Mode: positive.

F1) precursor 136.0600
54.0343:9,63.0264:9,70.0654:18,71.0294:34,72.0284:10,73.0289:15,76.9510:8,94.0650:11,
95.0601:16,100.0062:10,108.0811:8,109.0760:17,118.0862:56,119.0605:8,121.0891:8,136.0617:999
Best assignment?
Best ion formula, uncertain: C4H10NO4+. This scan alone may not settle the call. tR 6.6 min.

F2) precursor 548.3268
59.9908:48,67.9522:56,73.0287:999 "C3H5O2+",87.0439:106 "C4H7O2+",89.0598:841 "C4H9O2+",133.0860:651 "C6H13O3+",177.1125:125 "C8H17O4+",306.0861:61,
424.9082:69
Annotation?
Likely formula C23H46O13 ([M+NH4]+, ion C23H50NO13+). Likely class: Carboxylic acids and derivatives. tR 6.3 min.
Chance of each structure for C23H46O13 [M+NH4]+: O=COCCOCCOCCOCCOCCOCCOCCOCCOCCOCCOCCO (in silico) 0.20 | other 0.80

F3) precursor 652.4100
87.0446:117 "C4H7O2+",89.0597:999 "C4H9O2+ (piece *CCOCCO)",90.1209:50,131.0966:46,133.0860:578 "C6H13O3+ (piece *CCOCCOCCO)",177.1125:82 "C8H17O4+ (piece *CCOCCOCCOCCO)",221.1374:54 "C10H21O5+ (piece *CCOCCOCCOCCOCCO)",411.6987:56
Which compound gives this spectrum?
[M+NH4]+ of C28H58O15, probably HO-PEG14-OH, OCCOCCOCCOCCOCCOCCOCCOCCOCCOCCOCCOCCOCCOCCO. tR 6.5 min.
Chance of each structure for C28H58O15 [M+NH4]+: HO-PEG14-OH, OCCOCCOCCOCCOCCOCCOCCOCCOCCOCCOCCOCCOCCOCCO 0.85 | other 0.15

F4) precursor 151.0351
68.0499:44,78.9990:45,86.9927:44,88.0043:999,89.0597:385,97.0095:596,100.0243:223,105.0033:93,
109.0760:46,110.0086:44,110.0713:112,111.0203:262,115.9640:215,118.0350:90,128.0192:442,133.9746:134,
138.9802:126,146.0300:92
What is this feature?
Likely magnesium adduct ion: MgC5H7N2O2+. This scan alone may not settle the call. tR 6.6 min.

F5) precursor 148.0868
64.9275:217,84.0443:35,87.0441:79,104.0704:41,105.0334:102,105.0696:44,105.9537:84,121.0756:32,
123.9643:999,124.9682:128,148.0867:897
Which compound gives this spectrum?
Best ion formula, uncertain: C8H10N3+. This scan alone may not settle the call. Much of the strong signal is not assigned to this ion. tR 6.0 min.

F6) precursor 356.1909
55.9634:32,73.0287:999 "C3H5O2+",87.0442:185 "C4H7O2+",89.0598:773 "C4H9O2+",91.9262:30,133.0861:456 "C6H13O3+",177.1122:68 "C8H17O4+",261.9432:34,
283.1742:348 "C12H27O7+ (loss of C2H3NO2)",296.7923:41,346.6766:33
Identity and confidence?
Likely formula C14H26O9 ([M+NH4]+, ion C14H30NO9+). tR 6.6 min.
Chance of each structure for C14H26O9 [M+NH4]+: O=C(O)CCOCCOCCOCCOCCOCCC(=O)O 0.34 | O=COCCOCCOCCOCCOCCOCCOC=O (in silico) 0.06 | other 0.60

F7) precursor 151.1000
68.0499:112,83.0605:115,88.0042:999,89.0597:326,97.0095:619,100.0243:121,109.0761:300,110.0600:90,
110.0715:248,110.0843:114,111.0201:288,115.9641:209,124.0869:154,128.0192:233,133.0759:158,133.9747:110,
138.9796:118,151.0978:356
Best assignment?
Fragments with one fitting formula: 110.0600 C6H8NO+, 68.0499 C4H6N+. tR 6.8 min.

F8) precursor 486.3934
59.0609:16,73.0286:196 "C3H5O2+",80.9480:27,81.0699:21 "C6H9+",82.9450:17,89.0598:168,95.0856:52 "C7H11+",100.1123:18 "C6H14N+",
105.0692:14 "C8H9+",107.0853:26 "C8H11+",121.1009:26 "C9H13+",133.0860:78,135.1166:20 "C10H15+",150.1275:17 "C10H16N+",151.1122:16 "C10H15O+",468.3857:20 "C31H50NO2+ (loss of H2O)",
469.3657:112 "C31H49O3+ (loss of NH3)",486.3944:999 "C31H52NO3+ (precursor)"
Which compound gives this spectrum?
Best ion formula, uncertain: C31H52NO3+. tR 5.9 min.

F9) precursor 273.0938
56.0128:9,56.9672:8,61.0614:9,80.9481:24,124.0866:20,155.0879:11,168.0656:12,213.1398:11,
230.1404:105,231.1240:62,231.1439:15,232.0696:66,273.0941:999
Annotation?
The ion is C10H18NaO7+. Another ion of the same compound would help confirm this. tR 5.8 min.

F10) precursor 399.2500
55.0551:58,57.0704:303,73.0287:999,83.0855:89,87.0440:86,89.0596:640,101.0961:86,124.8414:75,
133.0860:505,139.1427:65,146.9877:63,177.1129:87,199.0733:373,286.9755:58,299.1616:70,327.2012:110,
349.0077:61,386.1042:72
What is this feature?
Candidate ion formulas, none certain: C18H40O7P+ 0.79. The first would be C18H39O7P as [M+H]+. Under C18H40O7P+: assigned ions: 299.1616 C12H28O6P+, 199.0733 C6H16O5P+, 177.1129 C8H17O4+, 133.0860 C6H13O3+, 101.0961 C6H13O+, 89.0596 C4H9O2+, 87.0440 C4H7O2+, 83.0855 C6H11+, 73.0287 C3H5O2+, 57.0704 C4H9+, 55.0551 C4H7+. tR 6.3 min.

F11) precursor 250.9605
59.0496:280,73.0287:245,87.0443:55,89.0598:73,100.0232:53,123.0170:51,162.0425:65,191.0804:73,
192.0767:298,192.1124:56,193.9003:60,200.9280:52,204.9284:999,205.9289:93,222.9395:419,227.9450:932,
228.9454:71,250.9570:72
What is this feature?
Reads as inorganic or metal-containing ion. tR 6.5 min.

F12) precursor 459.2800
73.0287:209 "C3H5O2+",80.9480:39,87.0441:71 "C4H7O2+",89.0598:999 "C4H9O2+",133.0859:547 "C6H13O3+",165.0911:120 "C10H13O2+",177.1122:132 "C8H17O4+",403.2044:46,
447.3479:31
Which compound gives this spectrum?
[M+H]+ of C20H42O11; best candidate, uncertain: decaethylene glycol, OCCOCCOCCOCCOCCOCCOCCOCCOCCOCCO. Likely class: Organooxygen compounds. tR 5.7 min.
Chance of each structure for C20H42O11 [M+H]+: decaethylene glycol, OCCOCCOCCOCCOCCOCCOCCOCCOCCOCCO 0.65 | other 0.35

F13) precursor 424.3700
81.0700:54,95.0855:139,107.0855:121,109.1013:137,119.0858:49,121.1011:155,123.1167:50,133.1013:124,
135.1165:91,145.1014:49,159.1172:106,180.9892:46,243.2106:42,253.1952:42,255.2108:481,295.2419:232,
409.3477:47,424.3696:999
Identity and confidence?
Fragments with one fitting formula: 159.1172 C12H15+, 145.1014 C11H13+, 135.1165 C10H15+, 133.1013 C10H13+, 123.1167 C9H15+, 121.1011 C9H13+, 119.0858 C9H11+, 109.1013 C8H13+, 107.0855 C8H11+, 95.0855 C7H11+, 81.0700 C6H9+. tR 6.1 min.

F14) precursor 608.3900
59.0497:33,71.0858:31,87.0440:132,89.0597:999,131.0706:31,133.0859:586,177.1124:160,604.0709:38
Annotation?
Fragments with one fitting formula: 133.0859 C6H13O3+, 89.0597 C4H9O2+, 87.0440 C4H7O2+. Possible markers: 133.0859 (polyethylene glycol unit), 89.0597 (polyethylene glycol unit). Candidate ion formulas, none certain: C32H54N3O8+ 0.35; C30H59NO9P+ 0.34. tR 6.0 min.

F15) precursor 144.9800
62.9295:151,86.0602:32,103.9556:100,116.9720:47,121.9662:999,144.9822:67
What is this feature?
Reads as inorganic or metal-containing ion. This scan alone may not settle the call. tR 6.4 min.

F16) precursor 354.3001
60.0449:111 "C2H6NO+",69.0702:67 "C5H9+",73.0286:800 "C3H5O2+",80.9480:50,87.0442:61 "C4H7O2+",89.0597:999,95.0158:32,95.0855:79 "C7H11+",
133.0859:512,140.1069:67 "C8H14NO+",142.1589:75 "C9H20N+",177.1121:82,218.8681:58,280.2632:86 "C18H34NO+ (loss of C3H6O2)",308.8996:323,312.2892:374 "C19H38NO2+ (loss of C2H2O)",
331.9150:71,354.3006:370 "C21H40NO3+ (precursor)"
Best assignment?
Likely formula C21H39NO3 ([M+H]+, ion C21H40NO3+). Likely class: Fatty Acyls. This scan alone may not settle the call. tR 5.7 min.
Chance of each structure: methyl 10-acetamido-9-hydroxyoctadecanoate, CCCCCCCCC(NC(C)=O)C(O)CCCCCCCC(=O)OC as [M+H-H2O]+ 0.16 | CCCCCCCCC1N=C(C)OC1CCCCCCCC(=O)OC as [M+H]+ 0.07 | methyl 8-[(2S,3R)-1-acetyl-3-octylaziridin-2-yl]octanoate, CCCCCCCCC1C(CCCCCCCC(=O)OC)N1C(C)=O as [M+H]+ 0.07 | CCCCCCCCC1OC(C)=NC1CCCCCCCC(=O)OC as [M+H]+ 0.06 | other 0.64

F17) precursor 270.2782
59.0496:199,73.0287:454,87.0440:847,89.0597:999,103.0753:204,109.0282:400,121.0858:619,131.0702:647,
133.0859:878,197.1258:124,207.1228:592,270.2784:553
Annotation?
Best ion formula, uncertain: C17H36NO+. This scan alone may not settle the call. Much of the strong signal is not assigned to this ion. tR 6.0 min.

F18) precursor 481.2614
57.0703:86 "C4H9+",59.0607:9,71.0824:12,71.0857:94 "C5H11+",73.0287:131 "C3H5O2+",80.9481:38,82.9452:9,85.1014:58 "C6H13+",
87.0443:13 "C4H7O2+",89.0597:272 "C4H9O2+",95.0854:11,97.1013:10,133.0860:158 "C6H13O3+",177.1124:10,239.1484:115 "C10H23O6+",240.1517:18,
435.3712:12,481.2618:999 "C20H42NaO11+ (precursor)"
What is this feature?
[M+Na]+ of C20H42O11; best candidate, uncertain: decaethylene glycol, OCCOCCOCCOCCOCCOCCOCCOCCOCCOCCO. tR 5.7 min.
Chance of each structure for C20H42O11 [M+Na]+: decaethylene glycol, OCCOCCOCCOCCOCCOCCOCCOCCOCCOCCO 0.67 | other 0.33

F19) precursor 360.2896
71.0859:37,80.9479:194,89.0596:70,95.0855:307 "C7H11+",99.0807:36,105.0336:327 "C7H5O+",105.0699:77 "C8H9+",107.0856:103 "C8H11+",
114.1276:40,133.1012:141 "C10H13+",140.1068:370 "C8H14NO+",163.0753:999 "C10H11O2+",164.0793:44,184.8890:260,238.2163:97 "C15H28NO+",262.2163:206 "C17H28NO+ (loss of C6H10O)",
266.2108:327 "C16H28NO2+ (loss of C7H10)",360.2912:178 "C23H38NO2+ (precursor)"
What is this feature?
Best ion formula, uncertain: C23H38NO2+. tR 5.7 min.

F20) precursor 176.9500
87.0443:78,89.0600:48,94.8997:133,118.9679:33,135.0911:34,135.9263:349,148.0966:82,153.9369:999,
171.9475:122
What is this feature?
Reads as inorganic or metal-containing ion. tR 6.2 min.

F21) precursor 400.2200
57.0706:165 "C4H9+",73.0287:999 "C3H5O2+",80.8785:38,84.0605:36,87.0443:64 "C4H7O2+",89.0598:677 "C4H9O2+",101.0966:52 "C6H13O+",117.0547:40 "C5H9O3+",
121.0906:49,133.0858:460 "C6H13O3+",177.1128:196 "C8H17O4+",195.1259:51,327.2028:222 "C14H31O8+ (loss of C2H3NO2)"
Which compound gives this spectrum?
Best ion formula, uncertain: C16H34NO10+. tR 6.4 min.
Chance of each structure for C16H30O10 [M+NH4]+: O=C(O)CCOCCOCCOCCOCCOCCOCCC(=O)O 0.38 | O=COCCOCCOCCOCCOCCOCCOCCOC=O (in silico) 0.03 | other 0.59

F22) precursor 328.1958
73.0286:621 "C3H5O2+",89.0597:999 "C4H9O2+ (piece *CCOCCO)",90.9766:177,133.0859:539 "C6H13O3+ (piece *CCOCCOCCO)",177.1119:162 "C8H17O4+ (piece *CCOCCOCCOCCO)",205.1075:40,263.8900:44,283.1746:385 "C12H27O7+ (loss of CH3NO)",
284.1786:32,311.1695:59 "C13H27O8+ (loss of NH3)"
Annotation?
[M+NH4]+ of C13H26O8, probably O=COCCOCCOCCOCCOCCOCCO. Likely class: Carboxylic acids and derivatives. tR 6.9 min.
Chance of each structure for C13H26O8 [M+NH4]+: O=COCCOCCOCCOCCOCCOCCO 0.75 | other 0.25

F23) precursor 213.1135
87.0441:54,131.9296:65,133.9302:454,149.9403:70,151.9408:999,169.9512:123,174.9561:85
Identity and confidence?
Reads as inorganic or metal-containing ion. tR 5.9 min.

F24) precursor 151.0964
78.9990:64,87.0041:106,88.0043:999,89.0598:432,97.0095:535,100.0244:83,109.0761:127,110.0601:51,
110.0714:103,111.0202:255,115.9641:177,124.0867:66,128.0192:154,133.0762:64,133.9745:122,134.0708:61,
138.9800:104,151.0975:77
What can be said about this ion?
The ion is C6H15O4+. Much of the strong signal is not assigned to this ion. tR 5.8 min.

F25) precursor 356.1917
73.0287:999 "C3H5O2+",87.0440:203 "C4H7O2+",89.0597:881 "C4H9O2+",103.0752:32,117.0547:36,131.0707:40 "C6H11O3+",133.0859:553 "C6H13O3+",177.1121:146 "C8H17O4+",
283.1744:351 "C12H27O7+ (loss of C2H3NO2)",311.1683:37,356.1912:40 "C14H30NO9+ (precursor)"
What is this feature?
Likely formula C14H26O9 ([M+NH4]+, ion C14H30NO9+). tR 6.0 min.
Chance of each structure for C14H26O9 [M+NH4]+: O=C(O)CCOCCOCCOCCOCCOCCC(=O)O 0.34 | O=COCCOCCOCCOCCOCCOCCOC=O (in silico) 0.06 | other 0.60

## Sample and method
Source given for the study: environmental samples
Acquired on: Q Exactive
Preparation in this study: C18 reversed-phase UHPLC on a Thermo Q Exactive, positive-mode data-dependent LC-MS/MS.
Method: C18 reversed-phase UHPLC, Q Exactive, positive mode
Study: EMP 500 Metabolomics
Repository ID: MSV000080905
